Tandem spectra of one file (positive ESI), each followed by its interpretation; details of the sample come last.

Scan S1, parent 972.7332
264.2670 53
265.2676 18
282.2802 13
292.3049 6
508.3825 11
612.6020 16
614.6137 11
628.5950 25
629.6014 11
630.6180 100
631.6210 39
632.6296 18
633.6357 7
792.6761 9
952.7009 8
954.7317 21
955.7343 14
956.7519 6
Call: [M+H]+ of Hex2Cer 42:2;O2, C54H101NO13. A better scan would help confirm this. RT 7.2 min.
Annotated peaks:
  m/z 264.2670 C18H34N+
  m/z 508.3825 C26H54NO8+
  m/z 630.6180 C42H80NO2+
  m/z 632.6296 C42H82NO2+

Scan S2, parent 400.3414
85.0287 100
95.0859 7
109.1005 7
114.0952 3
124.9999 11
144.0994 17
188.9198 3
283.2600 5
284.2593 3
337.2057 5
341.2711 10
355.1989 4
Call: The ion is C23H46NO4+. A better scan would help confirm this. RT 7.6 min.
Annotated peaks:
  m/z 85.0287 C4H5O2+
  m/z 95.0859 C7H11+
  m/z 109.1005 C8H13+

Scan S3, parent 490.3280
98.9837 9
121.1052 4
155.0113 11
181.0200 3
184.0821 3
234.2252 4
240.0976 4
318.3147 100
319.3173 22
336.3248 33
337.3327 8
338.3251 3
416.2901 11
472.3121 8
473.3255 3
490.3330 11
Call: C25H49NO6P+; most likely C25H48NO6P as [M+H]+. No structure assigned. RT 7.3 min.
Annotated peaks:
  m/z 98.9837 H4O4P+
  m/z 318.3147 C22H40N+
  m/z 336.3248 C22H42NO+
  m/z 416.2901 C22H43NO4P+ (C3H6O2 lost)
  m/z 490.3330 C25H49NO6P+ (precursor)
Possible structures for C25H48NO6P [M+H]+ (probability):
  CCC=CCC=CCC=CCCCCCCCCCCNCCOP(=O)(O)OCC(O)CO (in silico) (0.06)
  CCCCCCCCC=CCCCCCCCCC#COCC(O)COP(=O)(O)OCCN (0.04)
  something else (0.90)

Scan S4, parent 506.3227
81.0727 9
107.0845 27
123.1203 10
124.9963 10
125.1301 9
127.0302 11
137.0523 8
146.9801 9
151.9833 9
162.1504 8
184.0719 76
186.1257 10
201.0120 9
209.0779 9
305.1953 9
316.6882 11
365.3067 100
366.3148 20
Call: Ion formula probably C25H49NO7P+. RT 7.0 min.

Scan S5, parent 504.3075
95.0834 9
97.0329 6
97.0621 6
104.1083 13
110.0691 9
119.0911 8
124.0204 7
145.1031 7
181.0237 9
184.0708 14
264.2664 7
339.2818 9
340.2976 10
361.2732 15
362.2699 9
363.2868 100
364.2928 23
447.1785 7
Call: Ion formula probably C25H47NO7P+. RT 6.7 min.

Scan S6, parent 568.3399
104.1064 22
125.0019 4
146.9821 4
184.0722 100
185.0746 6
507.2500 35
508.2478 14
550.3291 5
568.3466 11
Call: Likely the lipid LPC 22:6 (C30H50NO7P, [M+H]+). RT 6.6 min.
Annotated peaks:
  m/z 104.1064 C5H14NO+
  m/z 550.3291 C30H49NO6P+ (H2O lost)

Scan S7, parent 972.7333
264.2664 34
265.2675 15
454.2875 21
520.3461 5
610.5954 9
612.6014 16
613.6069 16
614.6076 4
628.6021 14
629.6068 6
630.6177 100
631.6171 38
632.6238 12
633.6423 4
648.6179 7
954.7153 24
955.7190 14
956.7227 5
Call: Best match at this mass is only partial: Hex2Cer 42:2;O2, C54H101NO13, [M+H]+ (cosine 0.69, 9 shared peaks). RT 6.7 min.

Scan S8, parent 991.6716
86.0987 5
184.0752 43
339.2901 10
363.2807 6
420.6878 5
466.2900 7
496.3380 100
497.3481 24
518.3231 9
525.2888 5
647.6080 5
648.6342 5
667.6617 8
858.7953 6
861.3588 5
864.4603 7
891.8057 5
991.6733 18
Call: The ion is C48H101N2O14P2+. A better scan would help confirm this. RT 6.7 min.
Annotated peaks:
  m/z 496.3380 C24H51NO7P+
  m/z 991.6733 C48H101N2O14P2+ (precursor)

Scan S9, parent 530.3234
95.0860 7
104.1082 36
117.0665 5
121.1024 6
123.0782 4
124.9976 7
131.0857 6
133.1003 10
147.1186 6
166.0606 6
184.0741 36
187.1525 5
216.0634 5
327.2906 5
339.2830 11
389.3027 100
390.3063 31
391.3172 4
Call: The ion is C27H49NO7P+. RT 6.9 min.

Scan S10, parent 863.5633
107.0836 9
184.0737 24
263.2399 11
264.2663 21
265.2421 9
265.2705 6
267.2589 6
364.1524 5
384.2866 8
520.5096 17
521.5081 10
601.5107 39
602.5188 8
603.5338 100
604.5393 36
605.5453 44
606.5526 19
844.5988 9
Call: C45H84O13P+; most likely C45H83O13P as [M+H]+. No structure assigned. Class: Glycerophospholipids. RT 7.2 min.
Annotated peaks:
  m/z 521.5081 C38H65+
  m/z 603.5338 C39H71O4+

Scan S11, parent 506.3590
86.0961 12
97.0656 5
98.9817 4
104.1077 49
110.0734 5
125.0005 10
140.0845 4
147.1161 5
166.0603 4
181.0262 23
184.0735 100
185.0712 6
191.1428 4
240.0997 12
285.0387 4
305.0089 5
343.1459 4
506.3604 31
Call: Tentatively the lipid LPC O-18:2 (C26H52NO6P, [M+H]+). A better scan would help confirm this. RT 7.2 min.
Annotated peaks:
  m/z 86.0961 C5H12N+
  m/z 104.1077 C5H14NO+
  m/z 125.0005 C2H6O4P+
  m/z 147.1161 C11H15+
  m/z 181.0262 C5H10O5P+
  m/z 191.1428 C13H19O+
  m/z 240.0997 C8H19NO5P+
  m/z 506.3604 C26H53NO6P+ (precursor)

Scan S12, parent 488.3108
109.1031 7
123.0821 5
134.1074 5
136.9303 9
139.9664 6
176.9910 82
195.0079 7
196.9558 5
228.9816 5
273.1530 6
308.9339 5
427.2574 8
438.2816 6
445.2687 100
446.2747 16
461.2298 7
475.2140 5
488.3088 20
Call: Tentatively the lipid LPE O-18:1 (C23H48NO6P, [M+Na]+). RT 7.7 min.
Annotated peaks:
  m/z 176.9910 C3H7NaO5P+
  m/z 427.2574 C21H41NaO5P+ (C2H7NO lost)
  m/z 445.2687 C21H43NaO6P+ (C2H5N lost)
  m/z 488.3088 C23H48NNaO6P+ (precursor)

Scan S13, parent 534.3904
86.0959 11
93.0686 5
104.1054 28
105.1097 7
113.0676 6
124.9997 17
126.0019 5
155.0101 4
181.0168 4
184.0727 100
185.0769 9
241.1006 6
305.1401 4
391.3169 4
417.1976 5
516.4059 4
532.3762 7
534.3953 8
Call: Tentatively the lipid LPC O-20:2 (C28H56NO6P, [M+H]+). A better scan would help confirm this. RT 7.4 min.
Annotated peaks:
  m/z 86.0959 C5H12N+
  m/z 124.9997 C2H6O4P+
  m/z 155.0101 C3H8O5P+
  m/z 534.3953 C28H57NO6P+ (precursor)

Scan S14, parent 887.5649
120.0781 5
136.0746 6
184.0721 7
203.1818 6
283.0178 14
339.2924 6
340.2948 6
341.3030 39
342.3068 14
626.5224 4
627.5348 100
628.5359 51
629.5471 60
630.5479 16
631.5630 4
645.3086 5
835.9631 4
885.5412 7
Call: Tentatively the lipid PI 38:4 (C47H83O13P, [M+H]+). RT 6.5 min.
Annotated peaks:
  m/z 341.3030 C21H41O3+
  m/z 627.5348 C41H71O4+
  m/z 629.5471 C41H73O4+
  m/z 631.5630 C41H75O4+

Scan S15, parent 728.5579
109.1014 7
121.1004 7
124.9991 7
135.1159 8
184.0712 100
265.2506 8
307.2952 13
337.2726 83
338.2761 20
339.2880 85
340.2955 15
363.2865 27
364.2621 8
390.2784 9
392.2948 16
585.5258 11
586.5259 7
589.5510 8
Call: The ion is C41H79NO7P+. RT 7.0 min.
Annotated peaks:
  m/z 109.1014 C8H13+
  m/z 121.1004 C9H13+
  m/z 124.9991 C2H6O4P+
  m/z 135.1159 C10H15+
  m/z 337.2726 C21H37O3+
  m/z 339.2880 C21H39O3+
  m/z 364.2621 C25H34NO+
  m/z 390.2784 C27H36NO+
  m/z 392.2948 C27H38NO+

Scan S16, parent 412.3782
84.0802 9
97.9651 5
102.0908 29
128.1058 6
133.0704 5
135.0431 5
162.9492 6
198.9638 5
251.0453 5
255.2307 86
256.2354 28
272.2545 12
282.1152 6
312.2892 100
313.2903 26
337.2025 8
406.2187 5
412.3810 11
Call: The ion is C25H50NO3+. A better scan would help confirm this. RT 7.3 min.
Annotated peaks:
  m/z 84.0802 C5H10N+
  m/z 102.0908 C5H12NO+
  m/z 128.1058 C7H14NO+
  m/z 255.2307 C16H31O2+
  m/z 312.2892 C19H38NO2+
  m/z 412.3810 C25H50NO3+ (precursor)

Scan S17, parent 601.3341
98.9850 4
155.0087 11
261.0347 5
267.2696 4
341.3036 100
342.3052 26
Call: Tentatively the lipid LPI 18:0 (C27H53O12P, [M+H]+). This ion alone may not settle the call. RT 7.1 min.
Annotated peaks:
  m/z 341.3036 C21H41O3+

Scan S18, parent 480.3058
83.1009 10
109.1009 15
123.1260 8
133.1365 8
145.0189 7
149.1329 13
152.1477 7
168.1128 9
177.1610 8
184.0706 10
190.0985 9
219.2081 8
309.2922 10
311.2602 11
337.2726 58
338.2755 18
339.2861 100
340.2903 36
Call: Ion formula probably C23H47NO7P+. RT 6.3 min.

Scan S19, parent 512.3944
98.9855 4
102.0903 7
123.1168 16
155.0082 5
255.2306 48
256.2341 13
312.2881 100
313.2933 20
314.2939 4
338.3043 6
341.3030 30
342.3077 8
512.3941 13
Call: Ion formula probably C29H54NO6+. A better scan would help confirm this. RT 7.5 min.
Annotated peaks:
  m/z 102.0903 C5H12NO+
  m/z 123.1168 C9H15+
  m/z 255.2306 C16H31O2+
  m/z 312.2881 C19H38NO2+
  m/z 338.3043 C21H40NO2+
  m/z 341.3030 C21H41O3+
  m/z 512.3941 C29H54NO6+ (precursor)

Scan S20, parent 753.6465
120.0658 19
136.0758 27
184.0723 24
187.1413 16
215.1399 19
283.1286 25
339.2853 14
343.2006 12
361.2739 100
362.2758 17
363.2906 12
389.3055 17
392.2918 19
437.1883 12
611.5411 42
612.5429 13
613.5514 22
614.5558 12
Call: Small ions: 136.0758 C8H10NO+, 120.0658 C4H10NO3+. Often a marker: 136.0758 (tyrosine immonium); isomers are possible. RT 6.5 min.

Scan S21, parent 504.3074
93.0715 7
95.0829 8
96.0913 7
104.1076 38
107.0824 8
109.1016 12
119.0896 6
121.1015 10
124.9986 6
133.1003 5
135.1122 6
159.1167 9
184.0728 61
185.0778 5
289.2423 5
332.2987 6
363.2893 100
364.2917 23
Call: The ion is C25H47NO7P+. A better scan would help confirm this. RT 6.7 min.
Annotated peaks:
  m/z 104.1076 C5H14NO+
  m/z 109.1016 C8H13+
  m/z 121.1015 C9H13+
  m/z 124.9986 C2H6O4P+
  m/z 133.1003 C10H13+
  m/z 159.1167 C12H15+
  m/z 363.2893 C23H39O3+

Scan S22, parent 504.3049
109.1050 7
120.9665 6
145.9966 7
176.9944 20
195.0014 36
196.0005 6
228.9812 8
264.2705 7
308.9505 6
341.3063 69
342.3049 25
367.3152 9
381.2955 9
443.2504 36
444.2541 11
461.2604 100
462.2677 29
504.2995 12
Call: The ion is C23H48NNaO7P+. A better scan would help confirm this. RT 7.4 min.

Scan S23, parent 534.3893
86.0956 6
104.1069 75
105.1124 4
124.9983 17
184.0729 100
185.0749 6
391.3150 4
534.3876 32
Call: C28H57NO6P+; most likely C28H56NO6P as [M+H]+. No structure assigned. RT 7.3 min.
Annotated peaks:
  m/z 86.0956 C5H12N+
  m/z 104.1069 C5H14NO+
  m/z 534.3876 C28H57NO6P+ (precursor)

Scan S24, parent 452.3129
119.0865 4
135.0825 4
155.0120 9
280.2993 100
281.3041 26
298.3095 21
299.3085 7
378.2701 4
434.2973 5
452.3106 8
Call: Ion formula probably C22H47NO6P+. A better scan would help confirm this. RT 7.2 min.
Annotated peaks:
  m/z 280.2993 C19H38N+
  m/z 298.3095 C19H40NO+
  m/z 452.3106 C22H47NO6P+ (precursor)

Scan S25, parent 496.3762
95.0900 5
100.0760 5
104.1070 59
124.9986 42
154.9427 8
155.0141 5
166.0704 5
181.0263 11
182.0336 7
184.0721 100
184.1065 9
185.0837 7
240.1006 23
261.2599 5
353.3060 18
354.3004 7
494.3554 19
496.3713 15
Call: Likely the lipid LPC O-17:0 (C25H54NO6P, [M+H]+). RT 7.2 min.
Annotated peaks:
  m/z 100.0760 C5H10NO+
  m/z 104.1070 C5H14NO+
  m/z 124.9986 C2H6O4P+
  m/z 181.0263 C5H10O5P+
  m/z 496.3713 C25H55NO6P+ (precursor)

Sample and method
Source: Homo sapiens
Instrument: maXis
Preparation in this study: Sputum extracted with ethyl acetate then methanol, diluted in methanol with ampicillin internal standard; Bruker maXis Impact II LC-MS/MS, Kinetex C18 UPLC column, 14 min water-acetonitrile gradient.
Clinical group: cystic fibrosis
Extract: ethyl acetate and methanol
Method: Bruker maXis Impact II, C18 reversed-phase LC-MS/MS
Material: sputum
Project: Longitudinal CF Sputum Samples
